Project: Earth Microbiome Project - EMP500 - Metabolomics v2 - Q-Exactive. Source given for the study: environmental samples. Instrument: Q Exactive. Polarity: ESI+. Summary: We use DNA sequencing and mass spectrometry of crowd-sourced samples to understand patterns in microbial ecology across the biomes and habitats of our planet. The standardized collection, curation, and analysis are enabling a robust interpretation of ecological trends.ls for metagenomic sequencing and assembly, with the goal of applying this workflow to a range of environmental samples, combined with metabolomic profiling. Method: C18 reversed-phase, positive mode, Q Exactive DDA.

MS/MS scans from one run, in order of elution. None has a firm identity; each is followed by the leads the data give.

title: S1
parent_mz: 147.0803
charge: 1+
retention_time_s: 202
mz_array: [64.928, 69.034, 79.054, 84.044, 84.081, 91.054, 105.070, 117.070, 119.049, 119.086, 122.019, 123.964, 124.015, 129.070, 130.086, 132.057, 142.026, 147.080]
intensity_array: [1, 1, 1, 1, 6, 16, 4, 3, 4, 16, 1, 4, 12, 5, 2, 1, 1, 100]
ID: Precursor loses H2O to 129.070, CO to 119.086, C2H4 to 119.049, C2H2O to 105.070. Small ions: 129.070 C10H9+, 119.086 C9H11+, 117.070 C9H9+, 105.070 C8H9+, 91.054 C7H7+, 84.081 C5H10N+, 79.054 C6H7+.

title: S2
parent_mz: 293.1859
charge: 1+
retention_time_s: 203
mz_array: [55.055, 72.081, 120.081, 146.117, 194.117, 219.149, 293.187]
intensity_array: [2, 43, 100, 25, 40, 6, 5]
ion: [null, "C4H10N+", "C8H10N+ (C8H15NO3 lost)", "C7H16NO2+ (C9H9NO lost)", "C11H16NO2+ (C5H9NO lost)", "C13H19N2O+ (C3H6O2 lost)", "C16H25N2O3+ (precursor)"]
ID: Likely CCOC(=O)C(Cc1ccccc1)NC(=O)C(N)C(C)C or a close isomer (C16H24N2O3, [M+H]+).
Ranked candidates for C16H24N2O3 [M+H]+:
CCOC(=O)C(Cc1ccccc1)NC(=O)C(N)C(C)C, p=74%
something else, p=26%

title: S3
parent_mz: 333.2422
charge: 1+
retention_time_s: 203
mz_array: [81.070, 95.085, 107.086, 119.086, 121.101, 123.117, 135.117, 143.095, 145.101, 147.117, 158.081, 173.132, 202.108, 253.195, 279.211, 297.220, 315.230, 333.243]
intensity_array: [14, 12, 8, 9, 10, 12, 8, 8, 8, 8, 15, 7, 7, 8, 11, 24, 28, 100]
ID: Precursor loses 2 H2O to 297.220, 3 H2O to 279.211. Small ions: 173.132 C13H17+, 147.117 C11H15+, 145.101 C11H13+, 135.117 C10H15+, 123.117 C9H15+, 119.086 C9H11+, 107.086 C8H11+, 95.085 C7H11+, 81.070 C6H9+.

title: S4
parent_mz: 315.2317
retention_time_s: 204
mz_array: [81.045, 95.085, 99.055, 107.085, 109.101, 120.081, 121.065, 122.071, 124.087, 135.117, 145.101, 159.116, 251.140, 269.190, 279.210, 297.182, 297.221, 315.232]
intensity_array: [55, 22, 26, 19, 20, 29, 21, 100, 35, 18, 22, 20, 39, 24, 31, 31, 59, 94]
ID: Precursor loses H2O to 297.221, 2 H2O to 279.210, C2H6O to 269.190. Small ions: 145.101 C11H13+, 135.117 C10H15+, 124.087 C6H10N3+, 121.065 C8H9O+, 109.101 C8H13+, 107.085 C8H11+, 99.055 C4H7N2O+, 95.085 C7H11+, 81.045 C4H5N2+.

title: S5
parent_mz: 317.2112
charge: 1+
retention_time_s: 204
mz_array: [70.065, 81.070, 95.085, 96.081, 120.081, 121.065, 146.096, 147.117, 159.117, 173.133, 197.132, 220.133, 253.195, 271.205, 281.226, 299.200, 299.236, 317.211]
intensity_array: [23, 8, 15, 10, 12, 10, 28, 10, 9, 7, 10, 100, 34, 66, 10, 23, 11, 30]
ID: Precursor loses H2O to 299.200, CH2O2 to 271.205, CH2O2 + H2O to 253.195. Small ions: 173.133 C13H17+, 159.117 C12H15+, 147.117 C11H15+, 121.065 C8H9O+, 96.081 C6H10N+, 95.085 C7H11+, 81.070 C6H9+, 70.065 C4H8N+.

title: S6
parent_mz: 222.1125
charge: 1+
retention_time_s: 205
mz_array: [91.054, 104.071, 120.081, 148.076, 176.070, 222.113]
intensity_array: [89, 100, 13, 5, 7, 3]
ion: ["C7H7+ benzyl/tropylium", "C4H10NO2+ (piece *NCC(=O)OCC)", "C8H10N+ (C4H6O3 lost)", "C9H10NO+ (piece *CNC(=O)Cc1ccccc1)", "C10H10NO2+ (C2H6O lost)", "C12H16NO3+ (precursor)"]
ID: Likely ethyl 2-[(2-phenylacetyl)amino]acetate, CCOC(=O)CNC(=O)Cc1ccccc1 (C12H15NO3, [M+H]+).
Ranked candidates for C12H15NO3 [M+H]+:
ethyl 2-[(2-phenylacetyl)amino]acetate, CCOC(=O)CNC(=O)Cc1ccccc1, p=72%
something else, p=28%

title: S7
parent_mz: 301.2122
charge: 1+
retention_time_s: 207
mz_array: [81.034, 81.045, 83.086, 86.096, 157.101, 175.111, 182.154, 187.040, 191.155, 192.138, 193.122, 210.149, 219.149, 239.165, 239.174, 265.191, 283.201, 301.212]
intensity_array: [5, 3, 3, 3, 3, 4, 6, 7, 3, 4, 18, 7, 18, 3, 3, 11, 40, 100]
ion: ["C5H5O+", "C4H5N2+", "C6H11+", "C5H12N+", "C12H13+ (C3H16N2O4 lost)", "C12H15O+ (C3H14N2O3 lost)", "C11H20NO+ (C4H9NO3 lost)", null, "C12H19N2+ (C3H10O4 lost)", "C12H18NO+ (C3H11NO3 lost)", "C12H17O2+ (C3H12N2O2 lost)", "C12H20NO2+ (C3H9NO2 lost)", "C13H19N2O+ (C2H10O3 lost)", null, null, "C15H25N2O2+ (2 H2O lost)", "C15H27N2O3+ (H2O lost)", "C15H29N2O4+ (precursor)"]
ID: Ion formula C15H29N2O4+; adduct and structure open. A better scan would help confirm this.
Ranked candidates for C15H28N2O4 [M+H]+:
6-amino-2-(9-oxononanoylamino)hexanoic acid, NCCCCC(NC(=O)CCCCCCCC=O)C(=O)O, p=12%
6-amino-2-(8-oxononanoylamino)hexanoic acid, CC(=O)CCCCCCC(=O)NC(CCCCN)C(=O)O, p=7%
something else, p=81%

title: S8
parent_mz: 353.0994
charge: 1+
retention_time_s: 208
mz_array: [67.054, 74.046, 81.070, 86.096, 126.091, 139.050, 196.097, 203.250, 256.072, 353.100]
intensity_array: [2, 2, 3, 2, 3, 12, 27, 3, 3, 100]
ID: Ion formula C18H18NaO6+; adduct and structure open. Another ion of the same compound would help confirm this.

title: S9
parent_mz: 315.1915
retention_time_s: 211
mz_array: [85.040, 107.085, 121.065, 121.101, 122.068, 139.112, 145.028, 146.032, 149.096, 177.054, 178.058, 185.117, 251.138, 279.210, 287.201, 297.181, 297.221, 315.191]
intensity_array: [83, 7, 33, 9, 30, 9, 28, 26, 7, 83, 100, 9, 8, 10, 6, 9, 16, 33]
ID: Ion formula probably C18H28NaO3+. Another ion of the same compound would help confirm this. Some main peaks are unassigned, so the spectrum may be mixed.

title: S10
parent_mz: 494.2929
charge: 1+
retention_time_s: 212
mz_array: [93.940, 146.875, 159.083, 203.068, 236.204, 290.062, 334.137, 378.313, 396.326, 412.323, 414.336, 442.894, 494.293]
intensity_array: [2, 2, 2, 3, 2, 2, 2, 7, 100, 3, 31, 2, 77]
ion: [null, null, null, null, null, null, null, null, "C27H42NO+ (H2O4S lost)", null, "C27H44NO2+ (SO3 lost)", null, "C27H44NO5S+ (precursor)"]
ID: C27H44NO5S+; most likely C27H43NO5S as [M+H]+. No structure assigned.

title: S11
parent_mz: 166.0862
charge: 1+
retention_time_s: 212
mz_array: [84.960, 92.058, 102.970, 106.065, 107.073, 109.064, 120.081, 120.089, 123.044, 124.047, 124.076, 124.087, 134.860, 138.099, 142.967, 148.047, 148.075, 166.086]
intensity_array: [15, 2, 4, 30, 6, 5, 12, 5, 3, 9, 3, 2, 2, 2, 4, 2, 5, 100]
ion: [null, null, null, "C7H8N+ (C2H4O2 lost)", "C7H9N+•", "C7H9O+ (C2H3NO lost)", "C8H10N+ (CH2O2 lost)", null, "C7H7O2+ (C2H5N lost)", null, "C7H10NO+ (C2H2O lost)", null, null, null, null, null, "C9H10NO+ (H2O lost)", "C9H12NO2+ (precursor)"]
ID: C9H12NO2+; most likely C9H11NO2 as [M+H]+. No structure assigned.
Ranked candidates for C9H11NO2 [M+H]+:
3-(4-Aminophenyl)propionic acid, Nc1ccc(CCC(=O)O)cc1, p=42%
3-(3-aminophenyl)propanoic acid, Nc1cccc(CCC(=O)O)c1, p=3%
something else, p=55%

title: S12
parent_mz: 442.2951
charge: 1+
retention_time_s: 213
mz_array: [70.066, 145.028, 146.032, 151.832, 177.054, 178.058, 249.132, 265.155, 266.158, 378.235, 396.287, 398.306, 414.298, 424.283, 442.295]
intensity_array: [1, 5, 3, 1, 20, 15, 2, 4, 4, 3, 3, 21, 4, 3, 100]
ion: ["C4H8N+", "C9H5O2+", null, null, "C10H9O3+", null, null, null, null, null, null, "C26H40NO2+ (CO2 lost)", null, "C27H38NO3+ (H2O lost)", "C27H40NO4+ (precursor)"]
ID: Ion formula C27H40NO4+; adduct and structure open. A better scan would help confirm this.
Ranked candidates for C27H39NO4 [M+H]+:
CC(C)CCC1CC(C23CC4C(C)CCC4C4(C=O)CC2C=C(C(C)C)C43C(=O)O)=NO1, p=18%
CC(C)C1=CC2CC3(C=O)C4CCC(C)C4CC2(C2=NOC(CC(C)(C)C)C2)C13C(=O)O, p=15%
CC(C)C1=CC2CC3(C=O)C4CCC(C)C4CC2(C2CCC(CN4CCC4)O2)C13C(=O)O, p=7%
something else, p=60%

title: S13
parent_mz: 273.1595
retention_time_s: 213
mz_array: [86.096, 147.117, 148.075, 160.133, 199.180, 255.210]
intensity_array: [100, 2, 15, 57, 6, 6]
ion: ["C5H12N+ (C11H9NO2 lost)", null, "C9H10NO+ (C7H11NO lost)", null, null, null]
ID: C16H21N2O2+; most likely C16H20N2O2 as [M+H]+. No structure assigned. Likely class: Carboxylic acids and derivatives. A better scan would help confirm this.

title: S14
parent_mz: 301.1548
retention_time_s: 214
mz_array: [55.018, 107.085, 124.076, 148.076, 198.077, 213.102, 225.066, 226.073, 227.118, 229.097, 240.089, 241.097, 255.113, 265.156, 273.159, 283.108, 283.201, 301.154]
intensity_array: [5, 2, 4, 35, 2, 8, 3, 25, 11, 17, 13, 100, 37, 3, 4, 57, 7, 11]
ion: ["C3H3O+", null, "C7H10NO+ (C10H11NO2 lost)", "C9H10NO+ (C8H11NO2 lost)", null, "C13H13N2O+ (C4H8O2 lost)", null, "C13H10N2O2+•", "C14H15N2O+ (C3H6O2 lost)", "C13H13N2O2+ (C4H8O lost)", "C14H12N2O2+•", "C14H13N2O2+ (C3H8O lost)", "C15H15N2O2+ (C2H6O lost)", null, "C16H21N2O2+ (CO lost)", null, null, "C17H21N2O3+ (precursor)"]
ID: Ion formula probably C17H21N2O3+.

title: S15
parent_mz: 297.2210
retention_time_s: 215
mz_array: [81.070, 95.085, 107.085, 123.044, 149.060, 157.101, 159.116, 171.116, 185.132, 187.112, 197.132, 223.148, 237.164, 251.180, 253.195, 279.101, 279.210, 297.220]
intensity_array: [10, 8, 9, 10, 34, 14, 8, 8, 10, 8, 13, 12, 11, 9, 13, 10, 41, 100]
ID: Precursor loses H2O to 279.210, C2H6O to 251.180. Small ions: 171.116 C13H15+, 159.116 C12H15+, 157.101 C12H13+, 107.085 C8H11+, 95.085 C7H11+, 81.070 C6H9+.

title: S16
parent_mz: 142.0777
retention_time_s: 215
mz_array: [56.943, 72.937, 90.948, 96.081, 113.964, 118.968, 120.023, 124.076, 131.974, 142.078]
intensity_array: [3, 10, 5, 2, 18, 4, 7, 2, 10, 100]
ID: Reads as inorganic or metal-containing ion.

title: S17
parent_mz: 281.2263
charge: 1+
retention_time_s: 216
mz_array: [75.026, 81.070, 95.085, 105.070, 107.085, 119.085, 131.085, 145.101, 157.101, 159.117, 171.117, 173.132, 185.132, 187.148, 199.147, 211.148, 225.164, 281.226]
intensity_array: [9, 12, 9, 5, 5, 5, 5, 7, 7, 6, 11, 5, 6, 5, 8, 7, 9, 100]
ion: [null, "C6H9+", "C7H11+ (C14H18 lost)", "C8H9+ (C13H20 lost)", "C8H11+ (C13H18 lost)", "C9H11+ (C12H18 lost)", "C10H11+ (C11H18 lost)", "C11H13+ (C10H16 lost)", "C12H13+ (C9H16 lost)", "C12H15+ (C9H14 lost)", "C13H15+ (C8H14 lost)", "C13H17+ (C8H12 lost)", "C14H17+ (C7H12 lost)", "C14H19+ (C7H10 lost)", "C15H19+ (C6H10 lost)", "C16H19+ (C5H10 lost)", "C17H21+ (C4H8 lost)", "C21H29+ (precursor)"]
ID: Ion formula probably C21H29+.

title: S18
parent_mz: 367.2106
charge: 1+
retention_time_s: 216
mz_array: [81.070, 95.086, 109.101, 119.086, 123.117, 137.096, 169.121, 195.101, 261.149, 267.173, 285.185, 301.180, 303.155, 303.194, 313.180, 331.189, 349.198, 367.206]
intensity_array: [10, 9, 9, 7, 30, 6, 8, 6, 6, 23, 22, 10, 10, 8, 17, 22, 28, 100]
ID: Precursor loses 2 H2O to 331.189, 3 H2O to 313.180, CH2O2 + H2O to 303.194. Small ions: 137.096 C9H13O+, 123.117 C9H15+, 119.086 C9H11+, 109.101 C8H13+, 95.086 C7H11+, 81.070 C6H9+.

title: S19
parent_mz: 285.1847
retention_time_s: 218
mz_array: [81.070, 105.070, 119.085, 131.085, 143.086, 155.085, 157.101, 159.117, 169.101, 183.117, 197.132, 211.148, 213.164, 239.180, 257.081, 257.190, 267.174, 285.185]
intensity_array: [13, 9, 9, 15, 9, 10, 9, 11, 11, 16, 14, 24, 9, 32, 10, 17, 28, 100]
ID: Precursor loses H2O to 267.174, CO to 257.190, CH2O2 to 239.180. Small ions: 169.101 C13H13+, 159.117 C12H15+, 157.101 C12H13+, 155.085 C12H11+, 143.086 C11H11+, 131.085 C10H11+, 119.085 C9H11+, 105.070 C8H9+, 81.070 C6H9+.

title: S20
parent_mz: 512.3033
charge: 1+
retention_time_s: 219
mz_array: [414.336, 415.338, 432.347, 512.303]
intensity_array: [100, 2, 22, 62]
ion: ["C27H44NO2+ (H2O4S lost)", null, "C27H46NO3+ (SO3 lost)", "C27H46NO6S+ (precursor)"]
ID: C27H46NO6S+; most likely C27H45NO6S as [M+H]+. No structure assigned.

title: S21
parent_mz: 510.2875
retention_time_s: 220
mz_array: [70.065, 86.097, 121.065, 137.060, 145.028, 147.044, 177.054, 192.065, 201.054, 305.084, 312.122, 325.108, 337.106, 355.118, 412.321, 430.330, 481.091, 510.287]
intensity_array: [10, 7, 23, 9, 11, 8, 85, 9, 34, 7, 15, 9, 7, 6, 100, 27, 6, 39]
ion: ["C4H8N+", "C5H12N+", "C8H9O+", "C8H9O2+", "C9H5O2+", "C9H7O2+", "C10H9O3+", "C10H10NO3+", "C12H9O3+", null, null, null, null, null, "C27H42NO2+ (H2O4S lost)", "C27H44NO3+ (SO3 lost)", null, "C27H44NO6S+ (precursor)"]
ID: Ion formula probably C27H44NO6S+. Likely class: Steroids and steroid derivatives. A better scan would help confirm this.

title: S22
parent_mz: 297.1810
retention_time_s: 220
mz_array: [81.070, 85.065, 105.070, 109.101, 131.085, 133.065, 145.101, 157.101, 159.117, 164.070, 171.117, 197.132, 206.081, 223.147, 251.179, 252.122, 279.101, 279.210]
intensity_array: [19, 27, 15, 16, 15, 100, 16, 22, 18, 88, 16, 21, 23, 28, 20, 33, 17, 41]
ion: ["C6H9+", "C5H9O+", "C8H9+ (C7H16N2O4 lost)", "C8H13+ (C7H12N2O4 lost)", "C10H11+ (C5H14N2O4 lost)", "C9H9O+ (C6H16N2O3 lost)", "C11H13+ (C4H12N2O4 lost)", "C12H13+ (C3H12N2O4 lost)", "C12H15+ (C3H10N2O4 lost)", "C9H10NO2+ (C6H15NO2 lost)", "C13H15+ (C2H10N2O4 lost)", null, null, null, null, null, null, null]
ID: Ion formula probably C15H25N2O4+. The call may need more than this one scan.

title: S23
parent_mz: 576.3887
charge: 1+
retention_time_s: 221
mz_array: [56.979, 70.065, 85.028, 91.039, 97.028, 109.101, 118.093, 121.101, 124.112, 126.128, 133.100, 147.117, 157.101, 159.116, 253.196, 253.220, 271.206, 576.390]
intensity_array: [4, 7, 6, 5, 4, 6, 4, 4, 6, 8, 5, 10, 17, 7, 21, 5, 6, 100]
ion: [null, "C4H8N+", "C4H5O2+", "C3H7O3+", "C5H5O2+", "C8H13+", null, null, "C8H14N+", "C8H16N+", "C10H13+", "C11H15+", "C12H13+", "C12H15+", null, null, "C19H27O+", "C33H54NO7+ (precursor)"]
ID: Ion formula C33H54NO7+; adduct and structure open. Likely class: Steroids and steroid derivatives.

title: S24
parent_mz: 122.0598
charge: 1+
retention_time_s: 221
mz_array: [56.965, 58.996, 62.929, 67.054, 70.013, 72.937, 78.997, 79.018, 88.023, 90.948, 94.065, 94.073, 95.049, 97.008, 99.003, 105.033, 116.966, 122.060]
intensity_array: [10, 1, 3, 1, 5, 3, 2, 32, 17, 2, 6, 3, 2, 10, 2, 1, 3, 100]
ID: Ion formula probably C7H8NO+.

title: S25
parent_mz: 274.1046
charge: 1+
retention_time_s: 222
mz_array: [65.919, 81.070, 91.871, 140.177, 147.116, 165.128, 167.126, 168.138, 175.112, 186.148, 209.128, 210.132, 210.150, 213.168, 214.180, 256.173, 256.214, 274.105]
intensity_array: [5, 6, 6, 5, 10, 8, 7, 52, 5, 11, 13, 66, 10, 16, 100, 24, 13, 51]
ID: Ion formula probably C13H17NNaO4+. Another ion of the same compound would help confirm this. Some main peaks are unassigned, so the spectrum may be mixed.
